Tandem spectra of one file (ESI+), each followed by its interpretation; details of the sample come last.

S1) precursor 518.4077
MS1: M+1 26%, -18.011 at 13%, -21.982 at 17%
top, 60-100%: 227.129 [C12H19O4+]; 313.275; 483.370 [C28H51O6+] | high, 25-60%: 189.113 [C9H17O4+]; 245.139 | mid, 5-25%: 83.087 [C6H11+]; 97.102 [C7H13+]; 125.097 [C8H13O+]; 182.788; 199.096; 239.238; 245.113; 341.269; 343.144; 369.302 [C22H41O4+]; 440.770 | low, 0-5%: 152.131
Assignment: Ion formula probably C28H56NO7+. Observed at 18.6 min. Collision energy 25.

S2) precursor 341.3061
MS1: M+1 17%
top, 60-100%: 299.259; 341.309 [precursor] | high, 25-60%: 81.071 [C6H9+]; 83.087 [C6H11+]; 95.086 [C7H11+]; 97.102 [C7H13+]; 109.102 [C8H13+]; 245.227; 263.238; 281.248 | mid, 5-25%: 85.102 [C6H13+]; 107.087 [C8H11+]; 111.118 [C8H15+]; 119.087 [C9H11+]; 121.102 [C9H13+]; 123.081 [C8H11O+]; 123.118 [C9H15+]; 125.133 [C9H17+]; 133.102 [C10H13+]; 135.117; 137.133 [C10H17+]; 141.128 [C9H17O+]; 147.118 [C11H15+]; 149.133 [C11H17+]; 151.149 [C11H19+]; 153.128 [C10H17O+]; 155.143 [C10H19O+]; 161.133 [C12H17+]; 165.129 [C11H17O+]; 175.149; 179.145 [C12H19O+]; 193.159; 235.243; 249.187; 253.254 [C17H33O+]; 267.197
Assignment: Ion formula C21H41O3+; adduct and structure open. Possibly formed in the source. Observed at 18.3 min. Collision energy 25.

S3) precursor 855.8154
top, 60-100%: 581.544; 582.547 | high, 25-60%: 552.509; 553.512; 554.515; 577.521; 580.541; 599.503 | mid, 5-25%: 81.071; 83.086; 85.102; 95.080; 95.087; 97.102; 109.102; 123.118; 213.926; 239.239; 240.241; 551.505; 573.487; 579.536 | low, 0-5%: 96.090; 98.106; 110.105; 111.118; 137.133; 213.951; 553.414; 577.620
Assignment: Low-mass fragments fit 123.118 C9H15+, 109.102 C8H13+, 97.102 C7H13+, 95.087 C7H11+, 85.102 C6H13+, 83.086 C6H11+, 81.071 C6H9+. Formula: undetermined. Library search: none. The spectrum may be mixed. Observed at 18.5 min. Collision energy 25.

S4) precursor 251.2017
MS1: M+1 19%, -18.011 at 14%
top, 60-100%: 251.202 [precursor] | high, 25-60%: 95.087 [C7H11+]; 215.180; 241.989 | mid, 5-25%: 79.055 [C6H7+]; 81.071 [C6H9+]; 85.102 [C6H13+]; 93.071 [C7H9+]; 95.050 [C6H7O+]; 97.066 [C6H9O+]; 98.985; 99.081 [C6H11O+]; 105.071 [C8H9+]; 107.086 [C8H11+]; 109.102 [C8H13+]; 113.097 [C7H13O+]; 119.086 [C9H11+]; 121.102 [C9H13+]; 123.081 [C8H11O+]; 123.118 [C9H15+]; 127.112 [C8H15O+]; 131.086 [C10H11+]; 133.102 [C10H13+]; 135.081 [C9H11O+]; 135.117 [C10H15+]; 141.128 [C9H17O+]; 145.102; 147.118 [C11H15+]; 149.097 [C10H13O+]; 149.133 [C11H17+]; 159.117; 174.010; 191.180 [C14H23+]; 205.124; 223.979; 233.190
Assignment: Ion formula C16H27O2+; adduct and structure open. Observed at 18.3 min. Collision energy 25.

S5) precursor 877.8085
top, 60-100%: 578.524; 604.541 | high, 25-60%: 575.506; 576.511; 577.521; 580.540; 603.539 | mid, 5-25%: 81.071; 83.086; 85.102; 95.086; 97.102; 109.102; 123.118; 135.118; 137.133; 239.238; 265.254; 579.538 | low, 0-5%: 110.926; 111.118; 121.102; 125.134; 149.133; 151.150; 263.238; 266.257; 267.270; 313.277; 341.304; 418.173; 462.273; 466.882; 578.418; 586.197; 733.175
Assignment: Ion formula C55H106NO6+; adduct and structure open. The selected precursor is its M+1 isotope peak. Observed at 18.4 min. Collision energy 25.

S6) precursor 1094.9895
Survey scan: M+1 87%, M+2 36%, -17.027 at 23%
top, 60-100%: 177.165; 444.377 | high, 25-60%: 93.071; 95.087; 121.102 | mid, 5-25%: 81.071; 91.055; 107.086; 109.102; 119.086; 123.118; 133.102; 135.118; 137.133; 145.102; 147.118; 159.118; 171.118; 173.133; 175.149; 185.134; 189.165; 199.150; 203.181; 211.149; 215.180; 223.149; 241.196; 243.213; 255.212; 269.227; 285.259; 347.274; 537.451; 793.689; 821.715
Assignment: Low-mass fragments fit 171.118 C13H15+, 159.118 C12H15+, 147.118 C11H15+, 135.118 C10H15+, 133.102 C10H13+, 123.118 C9H15+, 121.102 C9H13+, 119.086 C9H11+, 109.102 C8H13+, 107.086 C8H11+, 95.087 C7H11+, 93.071 C7H9+, 91.055 C7H7+, 81.071 C6H9+. Formula: undetermined. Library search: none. Observed at 18.3 min. Collision energy 25.

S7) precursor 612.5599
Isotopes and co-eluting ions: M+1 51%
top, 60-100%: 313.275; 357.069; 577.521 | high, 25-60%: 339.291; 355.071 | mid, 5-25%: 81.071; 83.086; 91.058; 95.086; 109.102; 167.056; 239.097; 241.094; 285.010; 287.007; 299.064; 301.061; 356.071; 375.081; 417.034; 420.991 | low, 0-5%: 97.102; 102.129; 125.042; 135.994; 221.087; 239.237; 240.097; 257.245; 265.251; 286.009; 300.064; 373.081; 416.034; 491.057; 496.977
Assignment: Ion formula C37H74NO5+; adduct and structure open. Observed at 18.6 min. Collision energy 25.

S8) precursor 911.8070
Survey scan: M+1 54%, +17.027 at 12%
top, 60-100%: 911.810 [precursor] | mid, 5-25%: 605.553 [C37H74NaO4+]; 607.568 [C37H76NaO4+]; 609.575; 627.535 [C39H72NaO4+] | low, 0-5%: 81.072; 85.102 [C6H13+]; 95.087 [C7H11+]; 97.102 [C7H13+]; 102.129; 109.102 [C8H13+]; 110.917; 123.118 [C9H15+]; 144.872; 175.094; 215.157; 227.941; 303.836; 518.206; 608.571; 610.579; 629.553 [C39H74NaO4+]
Assignment: Ion formula probably C57H108NaO6+. Observed at 18.5 min. Collision energy 25.

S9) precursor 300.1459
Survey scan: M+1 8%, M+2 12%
top, 60-100%: 300.145 [precursor] | low, 0-5%: 75.034; 75.038; 81.071 [C6H9+]; 83.086 [C6H11+]; 89.061 [C4H9O2+]; 97.102 [C7H13+]; 106.066 [C7H8N+]; 108.089; 109.102 [C8H13+]; 129.009; 133.087 [C6H13O3+]; 231.125 [C11H19O5+]; 265.183; 271.111; 283.178
Assignment: Ion formula probably C14H22NO6+. This spectrum alone may not be enough to confirm it. Observed at 18.3 min. Collision energy 25.

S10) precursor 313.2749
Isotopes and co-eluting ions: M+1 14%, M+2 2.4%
top, 60-100%: 313.275 [precursor] | high, 25-60%: 271.228 | mid, 5-25%: 81.071 [C6H9+]; 83.086 [C6H11+]; 85.102 [C6H13+]; 95.086 [C7H11+]; 97.102 [C7H13+]; 109.102 [C8H13+]; 111.118 [C8H15+]; 121.102 [C9H13+]; 123.117 [C9H15+]; 133.102 [C10H13+]; 135.118 [C10H15+]; 137.133 [C10H17+]; 147.117 [C11H15+]; 151.149 [C11H19+]; 207.212 [C15H27+]; 217.196 [C16H25+]; 225.222 [C15H29O+]; 235.207 [C16H27O+]; 253.217; 277.217; 295.228 | low, 0-5%: 99.081 [C6H11O+]; 119.087 [C9H11+]; 125.134 [C9H17+]; 137.097 [C9H13O+]; 141.128 [C9H17O+]; 151.112 [C10H15O+]; 161.133; 165.128 [C11H17O+]; 179.144; 245.227; 257.249 [C16H33O2+]; 263.238; 299.260 [C18H35O3+]
Assignment: Ion formula C19H37O3+; adduct and structure open. Possibly formed in the source. Observed at 18.3 min. Collision energy 25.

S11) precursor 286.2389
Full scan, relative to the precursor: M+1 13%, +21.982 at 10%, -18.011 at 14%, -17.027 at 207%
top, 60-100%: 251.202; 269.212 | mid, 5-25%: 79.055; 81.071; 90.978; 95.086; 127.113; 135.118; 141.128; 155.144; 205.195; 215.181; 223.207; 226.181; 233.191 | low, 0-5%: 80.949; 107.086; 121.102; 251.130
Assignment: Likely formula C16H28O3 ([M+NH4]+, ion C16H32NO3+). Observed at 18.5 min. Collision energy 25.

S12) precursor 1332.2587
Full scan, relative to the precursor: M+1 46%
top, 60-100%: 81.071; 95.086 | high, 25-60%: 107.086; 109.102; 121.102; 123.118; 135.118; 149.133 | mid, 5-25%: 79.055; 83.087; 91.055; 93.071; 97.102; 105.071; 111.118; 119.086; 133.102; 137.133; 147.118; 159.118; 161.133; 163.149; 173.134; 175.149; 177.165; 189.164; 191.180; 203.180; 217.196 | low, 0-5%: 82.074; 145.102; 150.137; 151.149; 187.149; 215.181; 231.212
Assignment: Low-mass fragments fit 173.134 C13H17+, 163.149 C12H19+, 161.133 C12H17+, 159.118 C12H15+, 149.133 C11H17+, 147.118 C11H15+, 137.133 C10H17+, 135.118 C10H15+, 133.102 C10H13+, 123.118 C9H15+, 121.102 C9H13+, 119.086 C9H11+, 111.118 C8H15+, 109.102 C8H13+, 107.086 C8H11+, 105.071 C8H9+, 97.102 C7H13+, 95.086 C7H11+, 93.071 C7H9+, 91.055 C7H7+, 83.087 C6H11+, 81.071 C6H9+, 79.055 C6H7+. Formula: undetermined. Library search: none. Observed at 18.4 min. Collision energy 25.

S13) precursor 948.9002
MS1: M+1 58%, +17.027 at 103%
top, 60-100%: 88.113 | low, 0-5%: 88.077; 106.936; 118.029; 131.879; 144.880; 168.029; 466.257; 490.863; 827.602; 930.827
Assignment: Ion formula probably C60H118NO6+. Observed at 18.5 min. Collision energy 25.

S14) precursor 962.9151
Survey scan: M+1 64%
top, 60-100%: 102.129 | mid, 5-25%: 85.102 [C6H13+] | low, 0-5%: 81.058; 144.879; 168.024; 226.124; 372.763; 453.079; 720.445; 773.456
Assignment: Ion formula probably C61H120NO6+. Observed at 18.5 min. Collision energy 25.

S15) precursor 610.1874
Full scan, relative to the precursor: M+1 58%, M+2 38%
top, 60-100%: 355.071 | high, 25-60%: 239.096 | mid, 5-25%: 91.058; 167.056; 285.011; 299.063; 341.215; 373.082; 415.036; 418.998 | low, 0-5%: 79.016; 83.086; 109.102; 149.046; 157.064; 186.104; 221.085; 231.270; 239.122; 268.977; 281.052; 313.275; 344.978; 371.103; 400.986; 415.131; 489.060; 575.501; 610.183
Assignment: Likely siloxane background ion. Observed at 18.3 min. Collision energy 25.

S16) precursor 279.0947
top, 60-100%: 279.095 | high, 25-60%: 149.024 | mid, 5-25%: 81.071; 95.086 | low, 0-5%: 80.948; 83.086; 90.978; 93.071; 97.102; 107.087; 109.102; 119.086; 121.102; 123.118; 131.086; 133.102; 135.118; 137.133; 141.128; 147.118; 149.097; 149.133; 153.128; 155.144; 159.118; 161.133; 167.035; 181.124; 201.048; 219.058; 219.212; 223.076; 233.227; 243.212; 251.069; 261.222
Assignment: Ion formula probably C18H16OP+. The spectrum may be mixed. Observed at 18.4 min. Collision energy 25.

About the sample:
Species: Mus musculus
Mass spectrometer: Thermo Q Exactive Plus Orbitrap
Method: positive mode, reversed phase C18
Time: 16 weeks
Material: liver
Treatment: normal diet
Genotype: LBP overexpression knock-in (LBP KI/KI)
Sample: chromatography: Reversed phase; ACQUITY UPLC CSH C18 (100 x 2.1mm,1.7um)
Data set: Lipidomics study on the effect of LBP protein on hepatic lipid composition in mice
